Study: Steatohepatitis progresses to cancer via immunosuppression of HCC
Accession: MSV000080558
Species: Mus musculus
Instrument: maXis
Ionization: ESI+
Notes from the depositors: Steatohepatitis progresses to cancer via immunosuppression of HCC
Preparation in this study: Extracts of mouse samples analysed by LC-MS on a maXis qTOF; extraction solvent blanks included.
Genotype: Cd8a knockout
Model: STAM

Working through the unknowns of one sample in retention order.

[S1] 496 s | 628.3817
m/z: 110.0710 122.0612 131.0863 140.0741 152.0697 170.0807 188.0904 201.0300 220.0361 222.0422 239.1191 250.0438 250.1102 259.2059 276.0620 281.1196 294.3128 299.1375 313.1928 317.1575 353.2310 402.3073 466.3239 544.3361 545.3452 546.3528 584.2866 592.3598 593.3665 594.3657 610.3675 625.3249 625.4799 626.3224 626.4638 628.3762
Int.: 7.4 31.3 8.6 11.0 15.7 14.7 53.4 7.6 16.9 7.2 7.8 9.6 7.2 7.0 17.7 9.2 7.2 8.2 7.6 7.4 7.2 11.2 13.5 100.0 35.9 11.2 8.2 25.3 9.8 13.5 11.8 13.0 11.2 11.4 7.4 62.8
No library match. No formula scored well. Mass differences fit 2 H2O to 592.3598. Fragments with one fitting formula: 110.0710 C5H8N3+.

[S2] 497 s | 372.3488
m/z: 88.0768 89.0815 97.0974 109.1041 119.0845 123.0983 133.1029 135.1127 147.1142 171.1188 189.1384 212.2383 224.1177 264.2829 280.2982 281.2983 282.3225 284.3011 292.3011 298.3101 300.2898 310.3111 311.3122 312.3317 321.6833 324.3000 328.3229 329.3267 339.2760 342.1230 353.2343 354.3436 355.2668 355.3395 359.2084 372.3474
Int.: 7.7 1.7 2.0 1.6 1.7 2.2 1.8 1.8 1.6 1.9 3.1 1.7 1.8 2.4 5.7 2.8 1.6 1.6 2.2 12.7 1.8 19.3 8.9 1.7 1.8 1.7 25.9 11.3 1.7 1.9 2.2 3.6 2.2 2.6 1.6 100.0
Ion formula C22H46NO3+; adduct and structure open. This scan alone may not settle the call.

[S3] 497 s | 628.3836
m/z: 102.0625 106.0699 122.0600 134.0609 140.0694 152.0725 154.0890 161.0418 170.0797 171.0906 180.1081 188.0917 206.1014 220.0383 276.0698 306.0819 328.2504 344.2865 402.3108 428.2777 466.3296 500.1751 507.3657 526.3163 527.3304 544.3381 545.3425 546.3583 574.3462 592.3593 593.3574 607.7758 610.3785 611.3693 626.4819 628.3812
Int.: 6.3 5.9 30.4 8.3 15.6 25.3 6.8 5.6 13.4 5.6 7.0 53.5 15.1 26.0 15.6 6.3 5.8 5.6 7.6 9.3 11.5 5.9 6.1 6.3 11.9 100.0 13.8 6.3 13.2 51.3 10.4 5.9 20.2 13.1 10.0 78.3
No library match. No formula scored well. Mass differences fit C6H10O5 to 466.3296. Fragments with one fitting formula: 122.0600 C7H8NO+.

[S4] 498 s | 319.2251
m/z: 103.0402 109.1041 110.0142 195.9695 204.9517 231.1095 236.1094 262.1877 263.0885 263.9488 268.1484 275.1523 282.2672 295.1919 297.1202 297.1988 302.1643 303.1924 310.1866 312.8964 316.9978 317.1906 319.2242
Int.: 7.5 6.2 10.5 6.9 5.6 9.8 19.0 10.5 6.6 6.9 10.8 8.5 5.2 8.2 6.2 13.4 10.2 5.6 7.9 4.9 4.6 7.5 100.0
Ion formula C18H32NaO3+; adduct and structure open. This ion alone may not settle the call.

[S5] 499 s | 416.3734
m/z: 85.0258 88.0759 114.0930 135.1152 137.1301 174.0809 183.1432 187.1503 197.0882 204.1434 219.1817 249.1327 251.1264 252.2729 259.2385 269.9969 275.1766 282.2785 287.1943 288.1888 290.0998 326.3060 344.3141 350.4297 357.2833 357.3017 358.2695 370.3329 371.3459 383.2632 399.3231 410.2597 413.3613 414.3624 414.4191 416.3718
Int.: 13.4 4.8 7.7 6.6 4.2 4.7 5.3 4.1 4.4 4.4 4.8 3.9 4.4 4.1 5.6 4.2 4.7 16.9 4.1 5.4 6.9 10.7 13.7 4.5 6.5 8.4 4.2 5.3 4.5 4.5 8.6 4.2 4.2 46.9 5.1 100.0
Best ion formula, uncertain: C24H50NO4+.

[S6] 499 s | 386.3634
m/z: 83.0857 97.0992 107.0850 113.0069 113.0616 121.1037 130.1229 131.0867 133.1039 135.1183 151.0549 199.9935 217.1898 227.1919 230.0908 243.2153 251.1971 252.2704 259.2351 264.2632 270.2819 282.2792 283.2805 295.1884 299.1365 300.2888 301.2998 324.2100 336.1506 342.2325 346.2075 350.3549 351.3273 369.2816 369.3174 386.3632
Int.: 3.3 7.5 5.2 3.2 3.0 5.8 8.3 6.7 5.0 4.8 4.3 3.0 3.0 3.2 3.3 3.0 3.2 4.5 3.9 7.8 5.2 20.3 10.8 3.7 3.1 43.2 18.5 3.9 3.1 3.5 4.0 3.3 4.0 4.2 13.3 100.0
Best ion formula, uncertain: C23H48NO3+.

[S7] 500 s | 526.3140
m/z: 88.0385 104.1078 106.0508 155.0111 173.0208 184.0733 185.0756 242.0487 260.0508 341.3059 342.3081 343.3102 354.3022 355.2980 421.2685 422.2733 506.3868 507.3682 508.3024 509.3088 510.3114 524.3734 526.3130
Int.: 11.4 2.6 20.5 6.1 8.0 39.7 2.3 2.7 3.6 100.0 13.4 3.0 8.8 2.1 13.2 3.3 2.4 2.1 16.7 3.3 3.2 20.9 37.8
A weak lead: LPS 18:0, C24H48NO9P, [M+H]+.
Peak formulas, by exact mass: 88.0385: C3H6NO2+; 155.0111: C3H8O5P+; 173.0208: C3H10O6P+; 184.0733: C5H15NO4P+; 341.3059: C21H41O3+; 508.3024: C24H47NO8P+ (H2O lost); 526.3130: C24H49NO9P+ precursor

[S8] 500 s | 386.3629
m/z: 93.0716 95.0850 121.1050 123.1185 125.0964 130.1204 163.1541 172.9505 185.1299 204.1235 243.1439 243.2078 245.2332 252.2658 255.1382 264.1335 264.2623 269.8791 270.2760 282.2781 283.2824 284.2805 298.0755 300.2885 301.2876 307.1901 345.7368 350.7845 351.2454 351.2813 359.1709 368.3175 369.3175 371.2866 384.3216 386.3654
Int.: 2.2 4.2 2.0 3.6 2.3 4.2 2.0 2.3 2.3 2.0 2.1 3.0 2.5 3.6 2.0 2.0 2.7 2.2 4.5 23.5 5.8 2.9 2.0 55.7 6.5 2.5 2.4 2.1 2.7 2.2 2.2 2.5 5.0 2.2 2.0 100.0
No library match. Tentative formulas, best first: C23H48NO3+, score 0.66. If right, neutral C23H47NO3, [M+H]+. Under C23H48NO3+: assigned ions: 301.2876 C22H37+, 300.2885 C18H38NO2+, 282.2781 C18H36NO+, 125.0964 C8H13O+, 95.0850 C7H11+.

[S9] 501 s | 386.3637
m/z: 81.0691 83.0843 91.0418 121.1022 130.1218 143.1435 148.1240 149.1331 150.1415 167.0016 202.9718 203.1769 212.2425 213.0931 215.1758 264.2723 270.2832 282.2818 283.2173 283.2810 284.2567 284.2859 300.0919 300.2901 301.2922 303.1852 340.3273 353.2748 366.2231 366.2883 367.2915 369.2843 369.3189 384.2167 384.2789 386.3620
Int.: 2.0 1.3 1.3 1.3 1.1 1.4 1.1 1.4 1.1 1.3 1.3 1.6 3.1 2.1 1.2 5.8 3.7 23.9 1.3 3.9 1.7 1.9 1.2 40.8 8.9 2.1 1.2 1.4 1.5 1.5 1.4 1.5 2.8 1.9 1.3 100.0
Best ion formula, uncertain: C23H48NO3+.
Peak formulas, by exact mass: 81.0691: C6H9+; 300.2901: C18H38NO2+ (C5H10O lost); 386.3620: C23H48NO3+ precursor

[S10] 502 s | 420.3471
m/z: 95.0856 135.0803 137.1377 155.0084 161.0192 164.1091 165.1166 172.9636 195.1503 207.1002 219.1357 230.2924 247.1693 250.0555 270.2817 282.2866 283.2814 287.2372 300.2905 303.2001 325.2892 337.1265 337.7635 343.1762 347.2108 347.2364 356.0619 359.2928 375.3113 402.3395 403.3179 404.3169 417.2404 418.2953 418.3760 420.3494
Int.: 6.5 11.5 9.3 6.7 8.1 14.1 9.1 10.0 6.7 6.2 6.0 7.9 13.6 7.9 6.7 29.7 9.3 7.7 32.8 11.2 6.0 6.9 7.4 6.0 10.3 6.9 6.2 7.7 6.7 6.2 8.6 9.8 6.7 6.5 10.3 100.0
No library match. No formula scored well. Fragments with one fitting formula: 135.0803 C9H11O+, 95.0856 C7H11+.

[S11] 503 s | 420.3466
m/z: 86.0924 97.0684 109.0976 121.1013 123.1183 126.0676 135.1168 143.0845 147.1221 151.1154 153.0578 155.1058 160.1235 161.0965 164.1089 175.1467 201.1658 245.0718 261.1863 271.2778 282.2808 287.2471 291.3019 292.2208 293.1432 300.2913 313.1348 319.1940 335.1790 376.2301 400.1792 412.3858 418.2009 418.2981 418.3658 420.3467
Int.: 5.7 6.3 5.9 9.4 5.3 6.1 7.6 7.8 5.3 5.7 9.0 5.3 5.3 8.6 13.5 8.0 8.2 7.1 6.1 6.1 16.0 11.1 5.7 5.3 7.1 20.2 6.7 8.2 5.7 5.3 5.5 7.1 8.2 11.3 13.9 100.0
Ion formula C26H46NO3+; adduct and structure open. This scan alone may not settle the call.

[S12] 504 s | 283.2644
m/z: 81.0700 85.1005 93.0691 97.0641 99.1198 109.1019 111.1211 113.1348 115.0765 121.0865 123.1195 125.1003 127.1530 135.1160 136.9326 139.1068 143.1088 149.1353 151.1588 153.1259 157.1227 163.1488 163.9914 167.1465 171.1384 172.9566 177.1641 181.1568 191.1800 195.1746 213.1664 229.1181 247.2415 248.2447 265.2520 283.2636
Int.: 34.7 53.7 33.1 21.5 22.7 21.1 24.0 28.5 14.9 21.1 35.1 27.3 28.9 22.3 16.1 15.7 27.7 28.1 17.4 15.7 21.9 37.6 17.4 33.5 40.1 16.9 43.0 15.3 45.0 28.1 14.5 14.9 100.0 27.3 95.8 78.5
Best ion formula, uncertain: C18H35O2+. This scan alone may not settle the call. Some main peaks are unassigned, so the spectrum may be mixed.

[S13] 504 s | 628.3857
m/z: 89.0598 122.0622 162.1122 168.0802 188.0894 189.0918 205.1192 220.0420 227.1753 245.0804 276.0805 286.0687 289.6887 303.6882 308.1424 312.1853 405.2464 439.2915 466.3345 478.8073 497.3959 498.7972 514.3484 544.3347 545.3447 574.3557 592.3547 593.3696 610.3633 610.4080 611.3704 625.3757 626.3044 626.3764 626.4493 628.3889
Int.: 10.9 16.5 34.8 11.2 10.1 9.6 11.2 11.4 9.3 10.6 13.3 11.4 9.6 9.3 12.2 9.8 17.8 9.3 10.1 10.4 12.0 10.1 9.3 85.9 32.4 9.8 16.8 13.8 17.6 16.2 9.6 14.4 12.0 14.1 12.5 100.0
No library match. No formula scored well. Fragments with one fitting formula: 162.1122 C7H16NO3+, 89.0598 C4H9O2+.

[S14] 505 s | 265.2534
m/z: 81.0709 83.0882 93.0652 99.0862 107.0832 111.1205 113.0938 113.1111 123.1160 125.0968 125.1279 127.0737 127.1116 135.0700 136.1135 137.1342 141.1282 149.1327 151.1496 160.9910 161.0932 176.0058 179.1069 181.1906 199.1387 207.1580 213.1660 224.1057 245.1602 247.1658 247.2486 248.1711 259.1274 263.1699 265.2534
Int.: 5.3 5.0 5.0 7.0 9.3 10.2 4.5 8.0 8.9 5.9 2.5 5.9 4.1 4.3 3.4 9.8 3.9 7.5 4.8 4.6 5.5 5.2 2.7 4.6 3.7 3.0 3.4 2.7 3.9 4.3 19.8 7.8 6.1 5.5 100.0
Ion formula C18H33O+; adduct and structure open. This scan alone may not settle the call.

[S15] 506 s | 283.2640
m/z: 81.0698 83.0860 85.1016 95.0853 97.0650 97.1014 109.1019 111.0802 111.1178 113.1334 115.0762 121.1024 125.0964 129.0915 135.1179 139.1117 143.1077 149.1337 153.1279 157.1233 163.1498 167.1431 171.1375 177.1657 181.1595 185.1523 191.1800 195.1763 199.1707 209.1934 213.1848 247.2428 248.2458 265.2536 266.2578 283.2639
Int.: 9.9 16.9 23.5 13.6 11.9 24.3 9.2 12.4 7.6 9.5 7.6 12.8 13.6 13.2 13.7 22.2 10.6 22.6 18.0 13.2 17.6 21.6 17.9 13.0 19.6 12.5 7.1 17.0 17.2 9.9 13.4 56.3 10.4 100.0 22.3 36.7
Ion formula C18H35O2+; adduct and structure open.
Peak formulas, by exact mass: 81.0698: C6H9+; 83.0860: C6H11+; 85.1016: C6H13+; 95.0853: C7H11+; 97.0650: C6H9O+; 97.1014: C7H13+; 109.1019: C8H13+; 111.0802: C7H11O+; 115.0762: C6H11O2+; 125.0964: C8H13O+; 129.0915: C7H13O2+; 139.1117: C9H15O+; 153.1279: C10H17O+; 167.1431: C11H19O+; 171.1375: C10H19O2+; 181.1595: C12H21O+; 213.1848: C13H25O2+ (C5H10 lost); 247.2428: C18H31+ (2 H2O lost); 283.2639: C18H35O2+ precursor
